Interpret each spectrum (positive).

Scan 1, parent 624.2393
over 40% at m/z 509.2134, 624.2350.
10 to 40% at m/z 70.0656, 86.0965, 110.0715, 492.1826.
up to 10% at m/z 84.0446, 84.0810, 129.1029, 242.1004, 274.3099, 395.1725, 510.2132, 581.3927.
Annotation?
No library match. No formula scored well. Low-mass fragments fit 129.1029 C6H13N2O+, 110.0715 C5H8N3+, 86.0965 C5H12N+, 84.0810 C5H10N+, 84.0446 C4H6NO+, 70.0656 C4H8N+. Retention time: 0.5 min.

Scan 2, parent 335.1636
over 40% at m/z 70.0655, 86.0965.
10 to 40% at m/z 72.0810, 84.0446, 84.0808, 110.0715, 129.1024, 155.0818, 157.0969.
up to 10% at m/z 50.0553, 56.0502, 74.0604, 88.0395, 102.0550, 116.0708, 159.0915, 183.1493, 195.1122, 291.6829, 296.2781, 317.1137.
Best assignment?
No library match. Candidate ion formulas, none certain: C14H27N2O5S+ (score 0.28, explains 83%). Low-mass fragments fit 159.0915 C10H11N2+, 157.0969 C7H13N2O2+, 155.0818 C7H11N2O2+, 129.1024 C6H13N2O+, 116.0708 C5H10NO2+, 110.0715 C5H8N3+, 102.0550 C4H8NO2+, 88.0395 C3H6NO2+, 86.0965 C5H12N+, 84.0808 C5H10N+, 84.0446 C4H6NO+, 74.0604 C3H8NO+, 72.0810 C4H10N+, 70.0655 C4H8N+. Retention time: 0.9 min.

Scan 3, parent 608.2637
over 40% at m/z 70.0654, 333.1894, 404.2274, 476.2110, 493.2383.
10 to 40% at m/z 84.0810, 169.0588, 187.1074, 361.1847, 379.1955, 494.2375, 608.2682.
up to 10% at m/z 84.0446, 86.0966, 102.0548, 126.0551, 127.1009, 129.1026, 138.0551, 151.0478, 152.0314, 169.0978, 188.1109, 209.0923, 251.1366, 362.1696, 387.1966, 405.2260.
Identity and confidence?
C24H39N7NaO10+; most likely C24H39N7O10 as [M+Na]+. No structure assigned. (p = 0.73). Retention time: 0.5 min.
Peak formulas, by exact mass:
608.2682: precursor
493.2383: C20H34N6NaO7+ (C4H5NO3 lost)
362.1696: C16H25N3NaO5+
187.1074: C8H15N2O3+
169.0978: C8H13N2O2+
169.0588: C5H10N2NaO3+
151.0478: C5H8N2NaO2+
138.0551: C7H8NO2+
129.1026: C6H13N2O+
126.0551: C6H8NO2+
84.0810: C5H10N+
70.0654: C4H8N+
